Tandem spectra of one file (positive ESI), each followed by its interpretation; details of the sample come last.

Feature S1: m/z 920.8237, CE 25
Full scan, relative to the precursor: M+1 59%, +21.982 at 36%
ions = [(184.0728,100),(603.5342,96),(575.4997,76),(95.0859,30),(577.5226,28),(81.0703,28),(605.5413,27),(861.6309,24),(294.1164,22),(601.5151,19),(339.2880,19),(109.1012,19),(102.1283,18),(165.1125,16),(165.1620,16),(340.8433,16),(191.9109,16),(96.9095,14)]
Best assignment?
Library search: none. No formula scored well. By mass alone: 165.1125 C7H17O4+, 109.1012 C8H13+, 102.1283 C6H16N+, 95.0859 C7H11+, 81.0703 C6H9+. tR 16.1 min.

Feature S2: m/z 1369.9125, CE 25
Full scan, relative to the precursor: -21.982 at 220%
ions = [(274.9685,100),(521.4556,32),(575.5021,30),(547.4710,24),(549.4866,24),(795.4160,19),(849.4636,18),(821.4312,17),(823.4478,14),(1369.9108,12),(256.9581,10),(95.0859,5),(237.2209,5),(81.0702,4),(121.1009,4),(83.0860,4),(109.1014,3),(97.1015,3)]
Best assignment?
Tentative composition C73H136NaO17P2+. Much of the strong signal is not assigned to this ion. tR 16.0 min.

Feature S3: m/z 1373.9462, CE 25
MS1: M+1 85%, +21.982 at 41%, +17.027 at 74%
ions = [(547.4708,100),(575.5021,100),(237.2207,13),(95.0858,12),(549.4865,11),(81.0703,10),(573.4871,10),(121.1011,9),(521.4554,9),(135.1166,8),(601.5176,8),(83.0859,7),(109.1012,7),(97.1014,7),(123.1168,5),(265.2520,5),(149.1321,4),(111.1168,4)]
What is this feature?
Composition C75H139O17P2+; not identified further. Much of the strong signal is not assigned to this ion. tR 16.1 min.

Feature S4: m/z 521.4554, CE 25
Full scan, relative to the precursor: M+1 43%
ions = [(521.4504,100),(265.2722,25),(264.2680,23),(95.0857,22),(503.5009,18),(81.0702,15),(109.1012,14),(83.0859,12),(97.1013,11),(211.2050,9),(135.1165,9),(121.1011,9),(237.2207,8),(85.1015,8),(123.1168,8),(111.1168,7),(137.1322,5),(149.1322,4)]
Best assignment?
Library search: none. No formula scored well. By mass alone: 149.1322 C11H17+, 137.1322 C10H17+, 135.1165 C10H15+, 123.1168 C9H15+, 121.1011 C9H13+, 111.1168 C8H15+, 109.1012 C8H13+, 97.1013 C7H13+, 95.0857 C7H11+, 85.1015 C6H13+, 83.0859 C6H11+, 81.0702 C6H9+. tR 16.1 min.

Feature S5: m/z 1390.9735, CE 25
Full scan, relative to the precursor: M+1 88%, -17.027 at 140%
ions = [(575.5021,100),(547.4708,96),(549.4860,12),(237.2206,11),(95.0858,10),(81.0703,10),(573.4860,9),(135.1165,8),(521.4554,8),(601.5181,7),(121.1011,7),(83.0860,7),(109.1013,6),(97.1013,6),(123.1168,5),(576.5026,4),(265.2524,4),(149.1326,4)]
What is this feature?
Composition C75H142NO17P2+; not identified further. Much of the strong signal is not assigned to this ion. tR 16.1 min.

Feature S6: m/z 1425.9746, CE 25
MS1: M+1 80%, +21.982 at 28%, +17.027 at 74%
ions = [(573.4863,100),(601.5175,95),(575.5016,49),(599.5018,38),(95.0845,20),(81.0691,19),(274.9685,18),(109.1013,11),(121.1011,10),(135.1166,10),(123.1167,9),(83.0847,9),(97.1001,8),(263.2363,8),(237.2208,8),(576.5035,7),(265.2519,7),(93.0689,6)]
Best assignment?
Tentative composition C79H143O17P2+. This ion alone may not settle the call. Much of the strong signal is not assigned to this ion. tR 16.0 min.

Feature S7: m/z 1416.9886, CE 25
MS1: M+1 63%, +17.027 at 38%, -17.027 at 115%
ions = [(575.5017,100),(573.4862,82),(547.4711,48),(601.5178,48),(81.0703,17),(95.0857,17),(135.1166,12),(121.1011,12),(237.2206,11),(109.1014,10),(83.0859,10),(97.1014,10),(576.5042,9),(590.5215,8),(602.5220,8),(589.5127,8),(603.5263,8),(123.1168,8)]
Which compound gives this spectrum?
Tentative composition C77H144NO17P2+. Much of the strong signal is not assigned to this ion. tR 16.2 min.

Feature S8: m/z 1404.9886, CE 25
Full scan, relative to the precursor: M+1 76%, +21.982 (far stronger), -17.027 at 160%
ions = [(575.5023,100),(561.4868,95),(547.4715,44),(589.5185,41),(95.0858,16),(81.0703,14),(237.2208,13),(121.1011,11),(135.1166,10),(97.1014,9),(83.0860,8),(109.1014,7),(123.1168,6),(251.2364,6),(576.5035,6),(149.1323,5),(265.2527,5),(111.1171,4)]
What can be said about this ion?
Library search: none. No formula scored well. By mass alone: 149.1323 C11H17+, 135.1166 C10H15+, 123.1168 C9H15+, 121.1011 C9H13+, 109.1014 C8H13+, 97.1014 C7H13+, 95.0858 C7H11+, 83.0860 C6H11+, 81.0703 C6H9+. tR 16.1 min.

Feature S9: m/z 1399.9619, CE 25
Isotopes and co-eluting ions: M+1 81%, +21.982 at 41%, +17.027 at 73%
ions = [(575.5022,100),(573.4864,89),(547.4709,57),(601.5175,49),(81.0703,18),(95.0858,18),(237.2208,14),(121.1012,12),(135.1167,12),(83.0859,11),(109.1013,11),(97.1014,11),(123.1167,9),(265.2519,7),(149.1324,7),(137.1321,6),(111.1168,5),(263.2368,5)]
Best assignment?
Tentative composition C77H141O17P2+. Much of the strong signal is not assigned to this ion. tR 16.1 min.

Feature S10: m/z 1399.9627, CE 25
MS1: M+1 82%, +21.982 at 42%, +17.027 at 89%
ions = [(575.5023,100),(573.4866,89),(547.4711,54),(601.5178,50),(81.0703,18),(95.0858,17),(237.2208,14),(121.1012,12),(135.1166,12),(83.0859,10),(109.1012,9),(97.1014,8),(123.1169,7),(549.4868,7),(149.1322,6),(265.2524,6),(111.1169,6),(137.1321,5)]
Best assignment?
Tentative composition C77H141O17P2+. Much of the strong signal is not assigned to this ion. tR 16.2 min.

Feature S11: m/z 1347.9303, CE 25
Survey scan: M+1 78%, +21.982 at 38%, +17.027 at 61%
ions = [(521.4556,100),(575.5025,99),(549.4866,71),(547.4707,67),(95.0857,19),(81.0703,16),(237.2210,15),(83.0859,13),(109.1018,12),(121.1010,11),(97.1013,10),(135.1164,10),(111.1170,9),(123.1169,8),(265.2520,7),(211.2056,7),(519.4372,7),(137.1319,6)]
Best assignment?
Tentative composition C73H137O17P2+. Much of the strong signal is not assigned to this ion. tR 16.1 min.

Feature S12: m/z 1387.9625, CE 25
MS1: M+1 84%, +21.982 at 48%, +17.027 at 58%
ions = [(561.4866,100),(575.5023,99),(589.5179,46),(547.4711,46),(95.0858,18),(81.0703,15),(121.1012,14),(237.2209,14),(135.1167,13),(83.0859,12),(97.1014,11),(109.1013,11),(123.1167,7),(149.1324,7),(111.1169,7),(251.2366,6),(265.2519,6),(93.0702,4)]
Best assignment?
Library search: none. No formula scored well. By mass alone: 149.1324 C11H17+, 135.1167 C10H15+, 123.1167 C9H15+, 121.1012 C9H13+, 111.1169 C8H15+, 109.1013 C8H13+, 97.1014 C7H13+, 95.0858 C7H11+, 83.0859 C6H11+, 81.0703 C6H9+. tR 16.1 min.

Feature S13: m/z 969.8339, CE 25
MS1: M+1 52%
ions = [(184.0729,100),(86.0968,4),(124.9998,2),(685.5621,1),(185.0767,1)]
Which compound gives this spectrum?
Tentative composition C57H114N2O7P+. Class: Sphingolipids. This ion alone may not settle the call. tR 16.1 min.
Assigned peaks: 184.0729 C5H15NO4P+

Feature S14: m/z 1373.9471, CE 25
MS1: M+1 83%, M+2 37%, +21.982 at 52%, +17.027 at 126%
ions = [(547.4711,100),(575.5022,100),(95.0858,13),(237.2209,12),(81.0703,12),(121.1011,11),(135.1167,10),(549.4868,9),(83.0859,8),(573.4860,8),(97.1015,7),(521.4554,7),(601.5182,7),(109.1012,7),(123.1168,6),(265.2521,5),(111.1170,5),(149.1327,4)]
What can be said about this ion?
Composition C75H139O17P2+; not identified further. Much of the strong signal is not assigned to this ion. tR 16.2 min.

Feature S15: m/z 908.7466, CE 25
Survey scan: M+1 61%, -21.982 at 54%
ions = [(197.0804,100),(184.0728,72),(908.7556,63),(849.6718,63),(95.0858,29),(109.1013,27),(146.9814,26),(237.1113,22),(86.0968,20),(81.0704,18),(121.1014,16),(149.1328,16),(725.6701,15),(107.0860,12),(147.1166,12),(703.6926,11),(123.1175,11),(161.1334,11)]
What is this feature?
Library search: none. No formula scored well. By mass alone: 149.1328 C11H17+, 147.1166 C11H15+, 121.1014 C9H13+, 109.1013 C8H13+, 107.0860 C8H11+, 95.0858 C7H11+, 86.0968 C5H12N+, 81.0704 C6H9+. tR 16.2 min.

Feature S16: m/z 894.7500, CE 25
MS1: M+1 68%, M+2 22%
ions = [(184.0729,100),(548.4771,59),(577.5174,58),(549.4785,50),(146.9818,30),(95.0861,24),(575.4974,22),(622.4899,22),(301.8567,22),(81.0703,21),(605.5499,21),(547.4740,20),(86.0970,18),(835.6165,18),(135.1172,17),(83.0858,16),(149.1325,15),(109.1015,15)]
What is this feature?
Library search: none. No formula scored well. By mass alone: 149.1325 C11H17+, 135.1172 C10H15+, 109.1015 C8H13+, 95.0861 C7H11+, 86.0970 C5H12N+, 83.0858 C6H11+, 81.0703 C6H9+. tR 16.1 min.

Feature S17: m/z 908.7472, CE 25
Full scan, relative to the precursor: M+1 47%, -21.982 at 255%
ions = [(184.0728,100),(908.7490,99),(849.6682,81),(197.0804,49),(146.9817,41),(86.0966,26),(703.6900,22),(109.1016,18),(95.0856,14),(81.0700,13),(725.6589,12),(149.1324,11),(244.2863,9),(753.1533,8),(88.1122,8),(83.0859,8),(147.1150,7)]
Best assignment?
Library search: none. No formula scored well. By mass alone: 149.1324 C11H17+, 109.1016 C8H13+, 95.0856 C7H11+, 88.1122 C5H14N+, 86.0966 C5H12N+, 83.0859 C6H11+, 81.0700 C6H9+. tR 16.1 min.

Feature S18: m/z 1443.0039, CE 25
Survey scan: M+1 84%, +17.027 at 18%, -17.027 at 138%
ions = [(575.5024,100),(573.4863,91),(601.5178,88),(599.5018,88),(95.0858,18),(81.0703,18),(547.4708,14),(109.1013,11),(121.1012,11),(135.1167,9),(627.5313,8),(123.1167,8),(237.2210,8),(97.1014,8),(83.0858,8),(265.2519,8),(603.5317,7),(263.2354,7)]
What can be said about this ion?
Tentative composition C79H146NO17P2+. Much of the strong signal is not assigned to this ion. tR 16.2 min.

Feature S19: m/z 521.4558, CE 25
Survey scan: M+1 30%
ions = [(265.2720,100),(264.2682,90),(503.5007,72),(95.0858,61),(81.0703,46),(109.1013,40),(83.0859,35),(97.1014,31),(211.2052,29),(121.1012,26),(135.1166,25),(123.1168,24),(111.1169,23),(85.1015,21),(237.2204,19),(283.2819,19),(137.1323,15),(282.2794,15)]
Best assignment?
Composition C33H61O4+; not identified further. Class: Glycerolipids. A better scan would help confirm this. tR 16.2 min.
Assigned peaks: 81.0703 C6H9+; 83.0859 C6H11+; 85.1015 C6H13+; 95.0858 C7H11+; 97.1014 C7H13+; 109.1013 C8H13+; 111.1169 C8H15+; 121.1012 C9H13+; 123.1168 C9H15+; 135.1166 C10H15+; 137.1323 C10H17+; 211.2052 C14H27O+

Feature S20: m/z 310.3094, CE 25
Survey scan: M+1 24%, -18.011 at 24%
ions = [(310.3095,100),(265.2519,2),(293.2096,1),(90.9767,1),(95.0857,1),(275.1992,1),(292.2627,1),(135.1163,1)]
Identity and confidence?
Tentative composition C20H40NO+. A better scan would help confirm this. tR 16.0 min.
Assigned peaks: 95.0857 C7H11+; 135.1163 C10H15+; 265.2519 C18H33O+ (C2H7N lost); 310.3095 C20H40NO+ (precursor)

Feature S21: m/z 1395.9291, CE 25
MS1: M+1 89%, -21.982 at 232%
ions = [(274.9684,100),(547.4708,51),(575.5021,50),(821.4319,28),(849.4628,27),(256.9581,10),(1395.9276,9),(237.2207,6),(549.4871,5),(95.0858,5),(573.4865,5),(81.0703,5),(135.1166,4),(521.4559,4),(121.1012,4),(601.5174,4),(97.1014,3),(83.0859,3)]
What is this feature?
Likely formula C75H138O17P2 ([M+Na]+, ion C75H138NaO17P2+). Much of the strong signal is not assigned to this ion. tR 16.1 min.

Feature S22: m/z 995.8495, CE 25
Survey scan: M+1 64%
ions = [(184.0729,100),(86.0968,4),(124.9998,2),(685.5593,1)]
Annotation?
Tentative composition C59H116N2O7P+. tR 16.2 min.
Assigned peaks: 86.0968 C5H12N+; 184.0729 C5H15NO4P+

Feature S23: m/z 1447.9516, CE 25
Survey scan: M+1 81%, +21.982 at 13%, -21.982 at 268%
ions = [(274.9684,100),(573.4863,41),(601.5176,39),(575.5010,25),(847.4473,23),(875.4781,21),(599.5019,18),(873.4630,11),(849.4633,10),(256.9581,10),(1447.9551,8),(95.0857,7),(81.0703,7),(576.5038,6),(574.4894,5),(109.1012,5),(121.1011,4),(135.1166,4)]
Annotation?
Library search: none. No formula scored well. By mass alone: 95.0857 C7H11+, 81.0703 C6H9+. tR 16.0 min.

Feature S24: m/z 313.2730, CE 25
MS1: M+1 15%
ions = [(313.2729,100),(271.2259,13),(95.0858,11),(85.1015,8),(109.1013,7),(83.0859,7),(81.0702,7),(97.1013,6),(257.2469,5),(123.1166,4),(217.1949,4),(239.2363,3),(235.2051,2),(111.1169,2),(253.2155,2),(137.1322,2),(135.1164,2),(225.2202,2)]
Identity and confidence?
Composition C19H37O3+; not identified further. Possibly formed in the source. tR 16.2 min.
Assigned peaks: 81.0702 C6H9+; 83.0859 C6H11+; 85.1015 C6H13+; 95.0858 C7H11+; 97.1013 C7H13+; 109.1013 C8H13+; 111.1169 C8H15+; 123.1166 C9H15+; 135.1164 C10H15+; 137.1322 C10H17+; 217.1949 C16H25+ (C3H12O3 lost); 235.2051 C16H27O+ (C3H10O2 lost); 239.2363 C16H31O+ (C3H6O2 lost); 253.2155 C16H29O2+ (C3H8O lost); 257.2469 C16H33O2+ (C3H4O lost); 313.2729 C19H37O3+ (precursor)

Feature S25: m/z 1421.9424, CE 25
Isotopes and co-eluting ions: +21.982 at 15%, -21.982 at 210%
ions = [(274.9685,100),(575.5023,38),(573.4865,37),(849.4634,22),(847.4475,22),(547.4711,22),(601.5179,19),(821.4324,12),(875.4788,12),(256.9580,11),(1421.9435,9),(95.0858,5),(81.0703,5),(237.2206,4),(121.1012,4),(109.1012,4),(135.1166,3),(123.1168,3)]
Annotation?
Tentative composition C77H140NaO17P2+. This ion alone may not settle the call. Much of the strong signal is not assigned to this ion. tR 16.1 min.

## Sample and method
Organism: Homo sapiens
Acquired on: ABI Sciex 6600 TripleTOF
Sample metadata: material: Cultured cells; genotype: circLARP2 knockout; strain: PLC/PRF/5 (PLC) hepatocellular carcinoma cell line; chromatography: HILIC; ACQUITY UPLC BEH Amide (100 x 2.1mm,1.7um)
Data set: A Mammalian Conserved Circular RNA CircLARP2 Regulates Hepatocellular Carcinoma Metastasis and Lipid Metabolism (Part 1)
